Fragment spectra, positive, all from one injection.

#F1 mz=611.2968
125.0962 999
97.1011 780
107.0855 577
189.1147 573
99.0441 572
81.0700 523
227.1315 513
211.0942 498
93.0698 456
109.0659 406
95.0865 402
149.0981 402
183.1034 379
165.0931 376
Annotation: Ion formula probably C29H48NaO12+. Observed at 257 s.
Peaks:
- 81.0700 = C6H9+
- 93.0698 = C7H9+
- 95.0865 = C7H11+
- 97.1011 = C7H13+
- 99.0441 = C5H7O2+
- 107.0855 = C8H11+
- 109.0659 = C7H9O+
- 183.1034 = C10H15O3+
- 211.0942 = C9H16NaO4+

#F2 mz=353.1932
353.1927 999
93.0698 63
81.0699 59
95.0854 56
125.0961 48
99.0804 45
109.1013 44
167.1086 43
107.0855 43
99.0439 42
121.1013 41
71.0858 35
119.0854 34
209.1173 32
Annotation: Ion C19H29O6+, likely [M+H]+ of C19H28O6; structure open. This scan alone may not settle the call. Estimated probability 0.71. Observed at 258 s.
Peaks:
- 71.0858 = C5H11+
- 81.0699 = C6H9+
- 93.0698 = C7H9+
- 95.0854 = C7H11+
- 99.0439 = C5H7O2+
- 99.0804 = C6H11O+
- 107.0855 = C8H11+
- 109.1013 = C8H13+
- 119.0854 = C9H11+
- 209.1173 = C12H17O3+
- 353.1927 = C19H29O6+ (precursor)

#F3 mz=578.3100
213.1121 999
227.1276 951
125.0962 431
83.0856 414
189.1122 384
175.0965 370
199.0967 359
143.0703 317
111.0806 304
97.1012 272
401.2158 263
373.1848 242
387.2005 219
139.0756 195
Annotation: Ion formula probably C27H48NO12+. Observed at 258 s.
Peaks:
- 83.0856 = C6H11+
- 97.1012 = C7H13+
- 111.0806 = C7H11O+
- 139.0756 = C8H11O2+
- 143.0703 = C7H11O3+
- 175.0965 = C8H15O4+
- 189.1122 = C9H17O4+
- 199.0967 = C10H15O4+
- 213.1121 = C11H17O4+
- 227.1276 = C12H19O4+
- 373.1848 = C18H29O8+
- 387.2005 = C19H31O8+
- 401.2158 = C20H33O8+

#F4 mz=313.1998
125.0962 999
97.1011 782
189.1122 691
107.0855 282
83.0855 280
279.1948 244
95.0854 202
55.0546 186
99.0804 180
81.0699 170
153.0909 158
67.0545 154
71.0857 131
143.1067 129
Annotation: Ion formula probably C17H29O5+. Estimated probability 0.88. Observed at 258 s.
Peaks:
- 55.0546 = C4H7+
- 67.0545 = C5H7+
- 71.0857 = C5H11+
- 81.0699 = C6H9+
- 83.0855 = C6H11+
- 95.0854 = C7H11+
- 97.1011 = C7H13+
- 99.0804 = C6H11O+
- 107.0855 = C8H11+
- 143.1067 = C8H15O2+
- 153.0909 = C9H13O2+
- 189.1122 = C9H17O4+

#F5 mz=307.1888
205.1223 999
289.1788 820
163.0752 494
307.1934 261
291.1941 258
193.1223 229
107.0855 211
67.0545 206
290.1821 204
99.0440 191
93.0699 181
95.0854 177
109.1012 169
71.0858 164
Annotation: Tentatively the lipid FA 18:5;O2 (C18H26O4, [M+H]+). Estimated probability 0.66. Observed at 259 s.
Peaks:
- 67.0545 = C5H7+
- 71.0858 = C5H11+
- 93.0699 = C7H9+
- 95.0854 = C7H11+
- 99.0440 = C5H7O2+
- 107.0855 = C8H11+
- 109.1012 = C8H13+
- 163.0752 = C10H11O2+
- 193.1223 = C12H17O2+
- 205.1223 = C13H17O2+
- 289.1788 = C18H25O3+ (H2O lost)
- 307.1934 = C18H27O4+ (precursor)

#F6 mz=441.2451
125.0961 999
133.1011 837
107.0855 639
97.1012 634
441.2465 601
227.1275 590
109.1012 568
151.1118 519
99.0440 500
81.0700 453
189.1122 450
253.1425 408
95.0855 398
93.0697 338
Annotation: Ion formula probably C23H37O8+. Possibly formed in the source. Estimated probability 0.72. Observed at 259 s.
Peaks:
- 81.0700 = C6H9+
- 93.0697 = C7H9+
- 95.0855 = C7H11+
- 97.1012 = C7H13+
- 99.0440 = C5H7O2+
- 107.0855 = C8H11+
- 109.1012 = C8H13+
- 133.1011 = C10H13+
- 151.1118 = C10H15O+
- 189.1122 = C9H17O4+
- 227.1275 = C12H19O4+
- 253.1425 = C14H21O4+
- 441.2465 = C23H37O8+ (precursor)

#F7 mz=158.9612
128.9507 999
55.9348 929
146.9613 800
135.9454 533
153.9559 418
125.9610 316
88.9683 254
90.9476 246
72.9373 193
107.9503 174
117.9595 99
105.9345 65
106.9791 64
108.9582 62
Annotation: Likely inorganic or metal-containing ion. Estimated probability 0.80. Observed at 260 s.

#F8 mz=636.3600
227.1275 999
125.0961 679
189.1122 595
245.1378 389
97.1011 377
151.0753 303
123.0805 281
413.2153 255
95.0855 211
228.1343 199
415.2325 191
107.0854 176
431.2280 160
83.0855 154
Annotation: Ion formula probably C30H54NO13+. Observed at 260 s.
Peaks:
- 83.0855 = C6H11+
- 95.0855 = C7H11+
- 97.1011 = C7H13+
- 107.0854 = C8H11+
- 151.0753 = C9H11O2+
- 189.1122 = C9H17O4+
- 227.1275 = C12H19O4+
- 245.1378 = C12H21O5+
- 413.2153 = C21H33O8+
- 415.2325 = C21H35O8+
- 431.2280 = C21H35O9+

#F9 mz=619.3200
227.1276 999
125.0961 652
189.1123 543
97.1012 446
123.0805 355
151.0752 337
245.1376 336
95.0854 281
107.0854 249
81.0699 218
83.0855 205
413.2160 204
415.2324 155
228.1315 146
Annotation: Ion formula probably C32H47N2O10+. This spectrum alone may not be enough to confirm it. Estimated probability 0.57. Observed at 260 s.
Possible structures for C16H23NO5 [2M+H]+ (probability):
- COC(=O)C1(C(O)C2C=CCCC2)NC(=O)C2CCOC21C: 0.27
- CN1C(=O)C(CCO)C2(C)OC(=O)C12C(O)C1C=CCCC1: 0.03
- something else: 0.70
Peaks:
- 81.0699 = C6H9+
- 83.0855 = C6H11+
- 95.0854 = C7H11+
- 97.1012 = C7H13+
- 107.0854 = C8H11+
- 151.0752 = C9H11O2+
- 189.1123 = C9H17O4+
- 227.1276 = C12H19O4+
- 245.1376 = C12H21O5+

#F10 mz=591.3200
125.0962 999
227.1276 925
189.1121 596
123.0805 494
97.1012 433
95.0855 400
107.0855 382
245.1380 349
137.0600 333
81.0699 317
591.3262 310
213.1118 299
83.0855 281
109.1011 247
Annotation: By mass alone: 97.1012 C7H13+, 83.0855 C6H11+. Formula candidates: C25H51O15+ 0.22. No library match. Observed at 261 s.

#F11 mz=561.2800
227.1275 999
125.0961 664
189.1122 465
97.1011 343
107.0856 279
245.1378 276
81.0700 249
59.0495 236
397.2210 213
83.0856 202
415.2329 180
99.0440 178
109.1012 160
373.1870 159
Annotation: By mass alone: 97.1011 C7H13+, 83.0856 C6H11+, 59.0495 C3H7O+. Formula candidates: C27H46O10P+ 0.11. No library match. Observed at 261 s.

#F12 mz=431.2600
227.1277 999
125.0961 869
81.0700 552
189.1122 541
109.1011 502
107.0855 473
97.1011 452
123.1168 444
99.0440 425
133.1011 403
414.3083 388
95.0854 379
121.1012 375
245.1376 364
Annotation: Ion formula probably C22H39O8+. Estimated probability 0.83. Observed at 261 s.
Peaks:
- 81.0700 = C6H9+
- 95.0854 = C7H11+
- 97.1011 = C7H13+
- 99.0440 = C5H7O2+
- 107.0855 = C8H11+
- 109.1011 = C8H13+
- 123.1168 = C9H15+
- 133.1011 = C10H13+
- 189.1122 = C9H17O4+
- 227.1277 = C12H19O4+
- 245.1376 = C12H21O5+

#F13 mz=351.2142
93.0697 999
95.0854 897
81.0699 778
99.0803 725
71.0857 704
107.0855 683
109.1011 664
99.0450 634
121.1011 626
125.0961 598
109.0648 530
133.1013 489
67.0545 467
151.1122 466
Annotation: Ion formula probably C20H31O5+. This scan alone may not settle the call. Estimated probability 0.80. Observed at 262 s.
Peaks:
- 67.0545 = C5H7+
- 71.0857 = C5H11+
- 81.0699 = C6H9+
- 93.0697 = C7H9+
- 95.0854 = C7H11+
- 99.0450 = C5H7O2+
- 99.0803 = C6H11O+
- 107.0855 = C8H11+
- 109.0648 = C7H9O+
- 109.1011 = C8H13+
- 133.1013 = C10H13+
- 151.1122 = C10H15O+

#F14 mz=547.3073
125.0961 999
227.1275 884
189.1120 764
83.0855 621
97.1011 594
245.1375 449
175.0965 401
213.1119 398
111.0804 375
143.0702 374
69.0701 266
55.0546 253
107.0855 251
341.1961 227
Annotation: Ion formula probably C27H47O11+. Observed at 262 s.
Peaks:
- 55.0546 = C4H7+
- 69.0701 = C5H9+
- 83.0855 = C6H11+
- 97.1011 = C7H13+
- 107.0855 = C8H11+
- 111.0804 = C7H11O+
- 143.0702 = C7H11O3+
- 175.0965 = C8H15O4+
- 189.1120 = C9H17O4+
- 213.1119 = C11H17O4+
- 227.1275 = C12H19O4+
- 245.1375 = C12H21O5+
- 341.1961 = C18H29O6+

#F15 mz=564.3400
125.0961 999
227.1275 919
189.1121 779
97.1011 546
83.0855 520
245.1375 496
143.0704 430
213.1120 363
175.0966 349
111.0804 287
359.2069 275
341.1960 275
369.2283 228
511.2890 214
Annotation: Ion formula probably C27H50NO11+. Observed at 262 s.
Peaks:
- 83.0855 = C6H11+
- 97.1011 = C7H13+
- 111.0804 = C7H11O+
- 143.0704 = C7H11O3+
- 175.0966 = C8H15O4+
- 189.1121 = C9H17O4+
- 213.1120 = C11H17O4+
- 227.1275 = C12H19O4+
- 245.1375 = C12H21O5+
- 341.1960 = C18H29O6+
- 359.2069 = C18H31O7+
- 369.2283 = C20H33O6+
- 511.2890 = C27H43O9+ (2 H2O + NH3 lost)

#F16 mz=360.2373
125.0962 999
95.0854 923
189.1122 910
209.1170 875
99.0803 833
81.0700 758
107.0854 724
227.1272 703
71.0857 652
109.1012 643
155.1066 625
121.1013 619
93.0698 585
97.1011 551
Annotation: Tentatively the lipid FA 18:3;O4 (C18H30O6, [M+NH4]+). Estimated probability 0.57. Observed at 262 s.
Peaks:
- 71.0857 = C5H11+
- 81.0700 = C6H9+
- 93.0698 = C7H9+
- 95.0854 = C7H11+
- 97.1011 = C7H13+
- 99.0803 = C6H11O+
- 107.0854 = C8H11+
- 109.1012 = C8H13+
- 155.1066 = C9H15O2+
- 189.1122 = C9H17O4+
- 227.1272 = C12H19O4+

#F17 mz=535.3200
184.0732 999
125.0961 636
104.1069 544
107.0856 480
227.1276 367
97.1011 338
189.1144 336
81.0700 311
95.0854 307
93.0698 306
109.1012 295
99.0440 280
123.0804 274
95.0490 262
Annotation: Tentatively the lipid PC 18:2 (C26H48NO8P, [M+H]+). The selected precursor is its M+1 isotope peak. Estimated probability 0.58. Observed at 262 s.

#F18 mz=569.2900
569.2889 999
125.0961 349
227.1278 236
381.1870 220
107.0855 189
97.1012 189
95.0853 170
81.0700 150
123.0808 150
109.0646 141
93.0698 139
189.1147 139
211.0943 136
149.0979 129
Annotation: Ion formula probably C27H46NaO11+. Observed at 263 s.
Peaks:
- 81.0700 = C6H9+
- 93.0698 = C7H9+
- 95.0853 = C7H11+
- 97.1012 = C7H13+
- 107.0855 = C8H11+
- 109.0646 = C7H9O+
- 227.1278 = C12H19O4+
- 569.2889 = C27H46NaO11+ (precursor)

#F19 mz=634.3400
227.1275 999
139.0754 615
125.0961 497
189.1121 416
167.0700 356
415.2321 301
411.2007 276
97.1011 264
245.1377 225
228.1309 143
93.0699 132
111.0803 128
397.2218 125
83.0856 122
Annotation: Ion formula probably C30H52NO13+. Estimated probability 0.69. Observed at 263 s.
Peaks:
- 83.0856 = C6H11+
- 93.0699 = C7H9+
- 97.1011 = C7H13+
- 111.0803 = C7H11O+
- 139.0754 = C8H11O2+
- 167.0700 = C9H11O3+
- 189.1121 = C9H17O4+
- 227.1275 = C12H19O4+
- 245.1377 = C12H21O5+
- 397.2218 = C21H33O7+
- 411.2007 = C21H31O8+
- 415.2321 = C21H35O8+

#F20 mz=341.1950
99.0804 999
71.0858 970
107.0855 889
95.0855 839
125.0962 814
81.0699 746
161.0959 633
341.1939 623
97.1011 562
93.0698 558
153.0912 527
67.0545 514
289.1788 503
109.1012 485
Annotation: By mass alone: 97.1011 C7H13+, 71.0858 C5H11+, 67.0545 C5H7+. Formula candidates: C18H29O6+ 0.44. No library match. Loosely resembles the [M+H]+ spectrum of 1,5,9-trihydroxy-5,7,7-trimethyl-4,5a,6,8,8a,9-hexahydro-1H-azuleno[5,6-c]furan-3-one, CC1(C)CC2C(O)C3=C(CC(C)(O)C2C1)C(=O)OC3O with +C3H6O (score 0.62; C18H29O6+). Observed at 263 s.

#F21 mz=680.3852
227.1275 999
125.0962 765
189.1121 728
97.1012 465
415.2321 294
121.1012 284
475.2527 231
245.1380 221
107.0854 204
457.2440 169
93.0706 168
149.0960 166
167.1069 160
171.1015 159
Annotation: Ion formula probably C32H58NO14+. Observed at 264 s.
Peaks:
- 93.0706 = C7H9+
- 97.1012 = C7H13+
- 107.0854 = C8H11+
- 149.0960 = C10H13O+
- 167.1069 = C10H15O2+
- 171.1015 = C9H15O3+
- 189.1121 = C9H17O4+
- 227.1275 = C12H19O4+
- 245.1380 = C12H21O5+
- 415.2321 = C21H35O8+
- 457.2440 = C23H37O9+
- 475.2527 = C23H39O10+

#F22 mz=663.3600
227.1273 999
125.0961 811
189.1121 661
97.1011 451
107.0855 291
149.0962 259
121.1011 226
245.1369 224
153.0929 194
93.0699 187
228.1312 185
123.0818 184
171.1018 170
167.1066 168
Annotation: Ion C32H55O14+, likely [M+H]+ of C32H54O14; structure open. Estimated probability 0.87. Observed at 265 s.
Peaks:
- 93.0699 = C7H9+
- 97.1011 = C7H13+
- 107.0855 = C8H11+
- 149.0962 = C10H13O+
- 167.1066 = C10H15O2+
- 171.1018 = C9H15O3+
- 189.1121 = C9H17O4+
- 227.1273 = C12H19O4+
- 245.1369 = C12H21O5+

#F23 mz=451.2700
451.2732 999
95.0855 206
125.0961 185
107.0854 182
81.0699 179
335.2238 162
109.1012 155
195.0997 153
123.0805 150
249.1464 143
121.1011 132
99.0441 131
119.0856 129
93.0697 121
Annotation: Ion formula probably C25H39O7+. This scan alone may not settle the call. Estimated probability 0.78. Observed at 265 s.
Peaks:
- 81.0699 = C6H9+
- 93.0697 = C7H9+
- 95.0855 = C7H11+
- 99.0441 = C5H7O2+
- 107.0854 = C8H11+
- 109.1012 = C8H13+
- 119.0856 = C9H11+
- 195.0997 = C11H15O3+
- 249.1464 = C15H21O3+
- 335.2238 = C20H31O4+
- 451.2732 = C25H39O7+ (precursor)

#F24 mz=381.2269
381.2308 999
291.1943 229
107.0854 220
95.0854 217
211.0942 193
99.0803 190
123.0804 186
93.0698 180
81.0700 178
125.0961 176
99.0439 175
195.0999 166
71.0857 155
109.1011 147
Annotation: Ion formula probably C21H33O6+. Estimated probability 0.84. Observed at 266 s.
Peaks:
- 71.0857 = C5H11+
- 81.0700 = C6H9+
- 93.0698 = C7H9+
- 95.0854 = C7H11+
- 99.0439 = C5H7O2+
- 99.0803 = C6H11O+
- 107.0854 = C8H11+
- 109.1011 = C8H13+
- 195.0999 = C11H15O3+
- 211.0942 = C11H15O4+
- 291.1943 = C18H27O3+ (C3H6O3 lost)
- 381.2308 = C21H33O6+ (precursor)

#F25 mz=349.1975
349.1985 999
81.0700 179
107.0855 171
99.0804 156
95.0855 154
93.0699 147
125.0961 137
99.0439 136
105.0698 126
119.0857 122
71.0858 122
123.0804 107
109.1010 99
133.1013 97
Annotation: Ion formula probably C18H30NaO5+. This scan alone may not settle the call. Estimated probability 0.74. Observed at 266 s.
Peaks:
- 71.0858 = C5H11+
- 81.0700 = C6H9+
- 93.0699 = C7H9+
- 95.0855 = C7H11+
- 99.0439 = C5H7O2+
- 99.0804 = C6H11O+
- 105.0698 = C8H9+
- 107.0855 = C8H11+
- 109.1010 = C8H13+
- 119.0857 = C9H11+
- 133.1013 = C10H13+
- 349.1985 = C18H30NaO5+ (precursor)

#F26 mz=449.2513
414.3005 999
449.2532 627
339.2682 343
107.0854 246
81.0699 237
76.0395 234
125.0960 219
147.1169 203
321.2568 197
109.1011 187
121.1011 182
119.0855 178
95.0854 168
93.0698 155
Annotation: Ion C23H38NaO7+, likely [M+Na]+ of C23H38O7; structure open. This scan alone may not settle the call. Estimated probability 0.73. Observed at 266 s.
Peaks:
- 81.0699 = C6H9+
- 93.0698 = C7H9+
- 95.0854 = C7H11+
- 107.0854 = C8H11+
- 109.1011 = C8H13+
- 119.0855 = C9H11+
- 147.1169 = C11H15+
- 449.2532 = C23H38NaO7+ (precursor)

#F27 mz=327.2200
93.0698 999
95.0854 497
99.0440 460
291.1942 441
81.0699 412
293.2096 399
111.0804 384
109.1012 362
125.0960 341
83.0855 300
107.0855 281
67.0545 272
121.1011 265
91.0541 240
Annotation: Ion C18H31O5+, likely [M+H]+ of C18H30O5; structure open. This scan alone may not settle the call. Estimated probability 0.82. Observed at 267 s.
Peaks:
- 67.0545 = C5H7+
- 81.0699 = C6H9+
- 83.0855 = C6H11+
- 91.0541 = C7H7+
- 93.0698 = C7H9+
- 95.0854 = C7H11+
- 99.0440 = C5H7O2+
- 107.0855 = C8H11+
- 109.1012 = C8H13+
- 111.0804 = C7H11O+
- 291.1942 = C18H27O3+ (2 H2O lost)

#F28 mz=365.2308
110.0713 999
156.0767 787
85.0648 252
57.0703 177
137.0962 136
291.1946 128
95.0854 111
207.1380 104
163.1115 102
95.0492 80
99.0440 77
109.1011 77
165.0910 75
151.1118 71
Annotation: Ion formula probably C21H33O5+. Estimated probability 0.59. Observed at 267 s.
Peaks:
- 57.0703 = C4H9+
- 85.0648 = C5H9O+
- 95.0492 = C6H7O+
- 95.0854 = C7H11+
- 99.0440 = C5H7O2+
- 109.1011 = C8H13+
- 137.0962 = C9H13O+
- 151.1118 = C10H15O+
- 163.1115 = C11H15O+
- 165.0910 = C10H13O2+
- 207.1380 = C13H19O2+
- 291.1946 = C18H27O3+ (C3H6O2 lost)

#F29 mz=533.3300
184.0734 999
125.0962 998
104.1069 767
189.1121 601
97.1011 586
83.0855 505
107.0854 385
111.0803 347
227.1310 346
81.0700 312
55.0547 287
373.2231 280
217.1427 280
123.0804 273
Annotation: By mass alone: 104.1069 C5H14NO+, 97.1011 C7H13+, 83.0855 C6H11+, 55.0547 C4H7+. No formula scored well. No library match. Observed at 267 s.

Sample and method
Source: Homo sapiens
Instrument: Q Exactive
Study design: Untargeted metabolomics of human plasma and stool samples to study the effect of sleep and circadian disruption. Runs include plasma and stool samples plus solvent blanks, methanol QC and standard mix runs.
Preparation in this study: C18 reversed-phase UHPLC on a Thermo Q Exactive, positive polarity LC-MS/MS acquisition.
Material: feces
Method: C18 RP-UHPLC, positive mode, Q Exactive
Dataset: ONR HumanStudy
Tags: Sleep
